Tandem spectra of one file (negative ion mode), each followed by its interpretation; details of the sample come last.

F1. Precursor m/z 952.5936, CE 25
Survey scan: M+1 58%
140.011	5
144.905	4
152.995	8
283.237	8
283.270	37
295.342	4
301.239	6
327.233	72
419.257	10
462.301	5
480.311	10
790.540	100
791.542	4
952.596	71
Ion formula probably C51H87NO13P-. Retention time: 9.6 min.
Assigned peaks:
140.011: C2H7NO4P-
152.995: C3H6O5P-
301.239: C17H33O4-
327.233: C22H31O2-
419.257: C21H40O6P-
462.301: C30H40NO3-
480.311: C30H42NO4-
790.540: C45H77NO8P-
952.596: C51H87NO13P- precursor
Possible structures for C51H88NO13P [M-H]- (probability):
CCC=CCC=CCC=CCC=CCC=CCC=CCCC(=O)OC(COC(=O)CCCCCCCCCCCCCCCCC)COP(=O)(O)OCCNCC1(O)OCC(O)C(O)C1O 50%
not listed 50%

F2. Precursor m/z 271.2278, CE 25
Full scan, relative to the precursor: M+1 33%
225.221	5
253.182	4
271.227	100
Ion formula C16H31O3-; adduct and structure open. Likely class: Fatty Acyls. This scan alone may not settle the call. Retention time: 9.7 min.
Assigned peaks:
225.221: C15H29O-
271.227: C16H31O3- precursor

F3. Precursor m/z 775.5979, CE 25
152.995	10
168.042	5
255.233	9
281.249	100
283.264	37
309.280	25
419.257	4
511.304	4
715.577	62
Likely the lipid SM 36:1;O2 (C41H83N2O6P, [M+HCOO]-). The spectrum may be mixed. Retention time: 9.8 min.
Assigned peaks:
152.995: C3H6O5P-
255.233: C16H31O2-
281.249: C18H33O2-
283.264: C18H35O2-
309.280: C20H37O2-
419.257: C21H40O6P-
715.577: C40H80N2O6P-

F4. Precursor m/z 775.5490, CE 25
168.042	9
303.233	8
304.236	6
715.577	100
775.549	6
Ion formula C42H80O10P-; adduct and structure open. This scan alone may not settle the call. The spectrum may be mixed. Retention time: 9.8 min.

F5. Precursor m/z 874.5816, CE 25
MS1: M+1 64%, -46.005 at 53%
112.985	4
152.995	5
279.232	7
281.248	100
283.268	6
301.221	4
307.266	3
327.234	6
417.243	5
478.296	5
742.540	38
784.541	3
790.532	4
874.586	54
Ion formula C46H85NO12P-; adduct and structure open. This scan alone may not settle the call. Retention time: 9.9 min.
Assigned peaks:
152.995: C3H6O5P-
279.232: C18H31O2-
281.248: C18H33O2-
417.243: C28H33O3-
478.296: C30H40NO4-
742.540: C41H77NO8P-
874.586: C46H85NO12P- precursor

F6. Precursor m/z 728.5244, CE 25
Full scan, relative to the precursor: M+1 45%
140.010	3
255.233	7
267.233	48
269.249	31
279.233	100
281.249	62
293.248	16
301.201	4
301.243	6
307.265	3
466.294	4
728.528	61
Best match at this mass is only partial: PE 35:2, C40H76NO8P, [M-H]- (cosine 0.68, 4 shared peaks). Retention time: 9.7 min.

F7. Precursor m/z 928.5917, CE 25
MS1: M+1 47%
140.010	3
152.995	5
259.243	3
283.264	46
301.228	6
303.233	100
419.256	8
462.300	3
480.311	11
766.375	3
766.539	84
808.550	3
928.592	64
Tentatively CCCCCC=CCC=CCC=CCC=CCCCC(=O)OC(COC(=O)CCCCCCCCCCCCCCCCC)COP(=O)(O)OCCNCC1(O)OCC(O)C(O)C1O or a related isomer (C49H88NO13P, [M-H]-). Likely class: Glycerophospholipids. Retention time: 9.9 min.
Assigned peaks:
152.995: C3H6O5P-
283.264: C18H35O2-
303.233: C20H31O2-
419.256: C21H40O6P-
766.539: C43H77NO8P-
928.592: C49H87NO13P- precursor
Possible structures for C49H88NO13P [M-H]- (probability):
CCCCCC=CCC=CCC=CCC=CCCCC(=O)OC(COC(=O)CCCCCCCCCCCCCCCCC)COP(=O)(O)OCCNCC1(O)OCC(O)C(O)C1O 57%
not listed 43%

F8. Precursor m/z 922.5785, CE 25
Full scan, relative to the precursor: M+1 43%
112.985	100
Ion formula probably C48H86NNaO12P-. Another ion of the same compound would help confirm this. Retention time: 9.9 min.
Assigned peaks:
112.985: C2H2NaO4-

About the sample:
Organism or sample type: Mus musculus
Acquired on: Thermo Q Exactive Plus Orbitrap
Preparation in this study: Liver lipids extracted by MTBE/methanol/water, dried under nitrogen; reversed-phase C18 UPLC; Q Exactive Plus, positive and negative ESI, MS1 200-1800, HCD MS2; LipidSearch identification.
Method: negative mode, reversed phase C18
Material: liver
Time: 3 h NAC
Genotype: wild type
Treatment: 24 h fasting then N-acetylcysteine
Data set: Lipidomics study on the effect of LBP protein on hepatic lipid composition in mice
